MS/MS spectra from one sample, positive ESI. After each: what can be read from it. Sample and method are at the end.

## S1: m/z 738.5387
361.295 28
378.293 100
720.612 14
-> The ion is C42H77NO7P+. This scan alone may not settle the call. Retention time: 56.4 min.

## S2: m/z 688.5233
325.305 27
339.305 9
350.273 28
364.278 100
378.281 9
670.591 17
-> The ion is C38H75NO7P+. This scan alone may not settle the call. Retention time: 56.4 min.

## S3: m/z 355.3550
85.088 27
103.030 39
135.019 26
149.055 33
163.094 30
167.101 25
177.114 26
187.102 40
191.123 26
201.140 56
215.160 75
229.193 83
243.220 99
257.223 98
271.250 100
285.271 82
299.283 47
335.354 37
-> The ion is C23H47O2+. This scan alone may not settle the call. Much of the strong signal is not assigned to this ion. Retention time: 56.4 min.

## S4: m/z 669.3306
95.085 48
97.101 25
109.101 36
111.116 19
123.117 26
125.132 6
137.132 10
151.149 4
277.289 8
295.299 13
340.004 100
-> Small ions: 137.132 C10H17+, 125.132 C9H17+, 123.117 C9H15+, 111.116 C8H15+, 109.101 C8H13+, 97.101 C7H13+, 95.085 C7H11+. Retention time: 56.5 min.

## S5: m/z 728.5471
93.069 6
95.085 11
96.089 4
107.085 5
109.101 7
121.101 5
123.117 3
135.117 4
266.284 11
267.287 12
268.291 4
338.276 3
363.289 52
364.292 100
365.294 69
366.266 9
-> Small ions: 121.101 C9H13+, 109.101 C8H13+, 95.085 C7H11+, 93.069 C7H9+. Retention time: 56.6 min.

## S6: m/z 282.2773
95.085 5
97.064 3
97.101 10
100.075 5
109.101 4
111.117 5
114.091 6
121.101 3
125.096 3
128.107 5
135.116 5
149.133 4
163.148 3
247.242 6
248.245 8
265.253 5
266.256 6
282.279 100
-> Tentatively the lipid FA 18:1 amide (C18H35NO, [M+H]+). Retention time: 56.7 min.
Peaks: 282.279 = C18H36NO+ (precursor) | 265.253 = C18H33O+ | 247.242 = C18H31+ | 149.133 = C11H17+ | 135.116 = C10H15+ | 128.107 = C7H14NO+ | 125.096 = C8H13O+ | 121.101 = C9H13+ | 114.091 = C6H12NO+ | 111.117 = C8H15+ | 109.101 = C8H13+ | 100.075 = C5H10NO+ | 97.101 = C7H13+ | 97.064 = C6H9O+ | 95.085 = C7H11+

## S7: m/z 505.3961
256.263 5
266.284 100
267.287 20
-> Ion formula probably C30H53N2O4+. This scan alone may not settle the call. Retention time: 57.0 min.
Peaks: 266.284 = C18H36N+ | 256.263 = C16H34NO+

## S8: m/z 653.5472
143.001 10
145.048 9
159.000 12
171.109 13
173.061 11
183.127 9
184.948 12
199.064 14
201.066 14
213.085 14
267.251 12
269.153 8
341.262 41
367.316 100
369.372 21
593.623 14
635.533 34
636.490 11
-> The ion is C43H73O4+. This scan alone may not settle the call. Much of the strong signal is not assigned to this ion. Retention time: 57.2 min.

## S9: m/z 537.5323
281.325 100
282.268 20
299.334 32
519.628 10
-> Ion formula probably C34H69N2O2+. This scan alone may not settle the call. Much of the strong signal is not assigned to this ion. Retention time: 57.4 min.

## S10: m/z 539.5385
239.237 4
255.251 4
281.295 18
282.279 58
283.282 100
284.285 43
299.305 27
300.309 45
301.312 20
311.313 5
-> Ion formula probably C34H69N2O2+. What was isolated is the M+2 isotope of that ion. Retention time: 57.5 min.

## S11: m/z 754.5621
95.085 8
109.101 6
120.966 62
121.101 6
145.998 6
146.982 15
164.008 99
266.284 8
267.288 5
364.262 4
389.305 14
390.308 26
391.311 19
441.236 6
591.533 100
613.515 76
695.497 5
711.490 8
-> Small ions: 121.101 C9H13+, 109.101 C8H13+, 95.085 C7H11+. Retention time: 57.5 min.

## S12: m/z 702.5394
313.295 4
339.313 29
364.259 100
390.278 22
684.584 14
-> Ion formula probably C39H77NO7P+. Class: Glycerophospholipids. Retention time: 57.5 min.
Peaks: 364.259 = C18H39NO4P+

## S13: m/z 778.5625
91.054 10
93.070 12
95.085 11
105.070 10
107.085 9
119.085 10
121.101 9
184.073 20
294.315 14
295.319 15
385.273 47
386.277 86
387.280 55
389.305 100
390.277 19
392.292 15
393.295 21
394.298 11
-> Small ions: 121.101 C9H13+, 119.085 C9H11+, 107.085 C8H11+, 105.070 C8H9+, 95.085 C7H11+, 93.070 C7H9+, 91.054 C7H7+. Retention time: 57.6 min.

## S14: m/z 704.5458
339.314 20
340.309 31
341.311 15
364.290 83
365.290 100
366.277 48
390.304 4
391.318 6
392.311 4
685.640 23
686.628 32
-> Ion formula probably C39H77NO7P+. What was isolated is the M+2 isotope of that ion. Retention time: 57.6 min.

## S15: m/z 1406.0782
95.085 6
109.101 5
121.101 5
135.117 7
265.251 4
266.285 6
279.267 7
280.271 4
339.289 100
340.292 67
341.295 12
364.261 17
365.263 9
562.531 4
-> Small ions: 135.117 C10H15+, 95.085 C7H11+. Retention time: 57.8 min.

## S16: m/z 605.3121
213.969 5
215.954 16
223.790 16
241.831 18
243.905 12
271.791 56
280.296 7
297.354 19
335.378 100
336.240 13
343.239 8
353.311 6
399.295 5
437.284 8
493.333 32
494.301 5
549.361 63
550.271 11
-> The ion is C33H51O6P2+. This scan alone may not settle the call. Much of the strong signal is not assigned to this ion. Retention time: 57.9 min.

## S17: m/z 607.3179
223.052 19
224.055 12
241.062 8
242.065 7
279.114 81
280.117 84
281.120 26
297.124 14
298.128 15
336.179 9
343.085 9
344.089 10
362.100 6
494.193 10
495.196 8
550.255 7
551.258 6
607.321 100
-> Ion formula probably C33H51O6P2+. What was isolated is the M+2 isotope of that ion. Retention time: 57.9 min.

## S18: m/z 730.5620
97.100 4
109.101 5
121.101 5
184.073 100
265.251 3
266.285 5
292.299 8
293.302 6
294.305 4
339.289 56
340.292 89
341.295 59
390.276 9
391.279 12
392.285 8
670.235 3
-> Tentatively the lipid PE O-36:3 (C41H78NO7P, [M+H]+). What was isolated is the M+2 isotope of that ion. Retention time: 58.0 min.

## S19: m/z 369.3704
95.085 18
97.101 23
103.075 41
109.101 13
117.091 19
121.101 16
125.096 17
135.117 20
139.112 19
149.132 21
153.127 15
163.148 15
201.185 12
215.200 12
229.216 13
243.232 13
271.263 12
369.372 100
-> Ion formula probably C24H49O2+. Class: Fatty Acyls. Retention time: 58.0 min.
Peaks: 369.372 = C24H49O2+ (precursor) | 271.263 = C17H35O2+ | 243.232 = C15H31O2+ | 229.216 = C14H29O2+ | 215.200 = C13H27O2+ | 201.185 = C12H25O2+ | 163.148 = C12H19+ | 153.127 = C10H17O+ | 149.132 = C11H17+ | 139.112 = C9H15O+ | 135.117 = C10H15+ | 125.096 = C8H13O+ | 121.101 = C9H13+ | 117.091 = C6H13O2+ | 109.101 = C8H13+ | 103.075 = C5H11O2+ | 97.101 = C7H13+ | 95.085 = C7H11+

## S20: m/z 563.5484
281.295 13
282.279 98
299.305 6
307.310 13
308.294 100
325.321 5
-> Ion formula probably C36H71N2O2+. Another ion of the same compound would help confirm this. Retention time: 58.1 min.
Peaks: 325.321 = C20H41N2O+ | 308.294 = C20H38NO+ | 307.310 = C20H39N2+ | 299.305 = C18H39N2O+ | 282.279 = C18H36NO+ | 281.295 = C18H37N2+

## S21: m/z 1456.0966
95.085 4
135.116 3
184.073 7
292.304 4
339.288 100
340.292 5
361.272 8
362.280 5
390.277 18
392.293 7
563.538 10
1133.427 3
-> Likely the lipid PE O-36:3 (C41H78NO7P, [2M+H]+). Another ion of the same compound would help confirm this. Retention time: 58.1 min.
Peaks: 390.277 = C20H41NO4P+ | 362.280 = C19H41NO3P+ | 361.272 = C23H37O3+ | 339.288 = C21H39O3+ | 184.073 = C5H15NO4P+ | 95.085 = C7H11+

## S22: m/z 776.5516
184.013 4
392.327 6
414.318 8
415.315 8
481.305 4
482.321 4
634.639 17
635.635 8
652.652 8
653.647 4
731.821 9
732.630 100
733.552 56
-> Ion formula probably C45H79NO7P+. This scan alone may not settle the call. Much of the strong signal is not assigned to this ion. Retention time: 58.3 min.

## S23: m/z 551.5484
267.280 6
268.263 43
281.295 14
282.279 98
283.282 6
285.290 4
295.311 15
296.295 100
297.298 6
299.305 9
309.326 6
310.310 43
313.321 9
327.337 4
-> [M+H]+ of C35H70N2O2; a weak lead is N-[2-(hexadecanoylamino)ethyl]heptadecanamide, CCCCCCCCCCCCCCCCC(=O)NCCNC(=O)CCCCCCCCCCCCCCC or something close to it. Class: Fatty Acyls. Retention time: 58.3 min.
Ranked candidates for C35H70N2O2 [M+H]+: N-[2-(hexadecanoylamino)ethyl]heptadecanamide, CCCCCCCCCCCCCCCCC(=O)NCCNC(=O)CCCCCCCCCCCCCCC (0.57) | N-[3-(hexadecanoylamino)propyl]hexadecanamide, CCCCCCCCCCCCCCCC(=O)NCCCNC(=O)CCCCCCCCCCCCCCC (0.08) | none of these (0.35)
Peaks: 313.321 = C19H41N2O+ | 310.310 = C20H40NO+ | 309.326 = C20H41N2+ | 299.305 = C18H39N2O+ | 296.295 = C19H38NO+ | 295.311 = C19H39N2+ | 282.279 = C18H36NO+ | 281.295 = C18H37N2+ | 268.263 = C17H34NO+ | 267.280 = C17H35N2+

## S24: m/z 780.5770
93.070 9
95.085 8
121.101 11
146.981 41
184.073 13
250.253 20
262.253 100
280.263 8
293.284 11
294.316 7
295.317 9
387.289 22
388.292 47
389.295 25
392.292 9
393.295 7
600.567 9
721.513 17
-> Ion formula probably C45H81NO7P+. What was isolated is the M+2 isotope of that ion. Retention time: 58.4 min.

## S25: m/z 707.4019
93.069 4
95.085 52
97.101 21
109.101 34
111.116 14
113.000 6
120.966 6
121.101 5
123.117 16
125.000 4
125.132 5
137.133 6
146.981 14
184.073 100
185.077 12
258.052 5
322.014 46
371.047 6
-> Small ions: 137.133 C10H17+, 125.132 C9H17+, 123.117 C9H15+, 111.116 C8H15+, 109.101 C8H13+, 97.101 C7H13+, 95.085 C7H11+. Retention time: 58.4 min.

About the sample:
Source: Homo sapiens
Acquired on: LTQ Orbitrap Velos
Sample metadata: method: lipidomics, positive mode; treatment: MERS-CoV delta35 mutant infection; material: Calu-3 2B4 cells; time: 18 hours
Data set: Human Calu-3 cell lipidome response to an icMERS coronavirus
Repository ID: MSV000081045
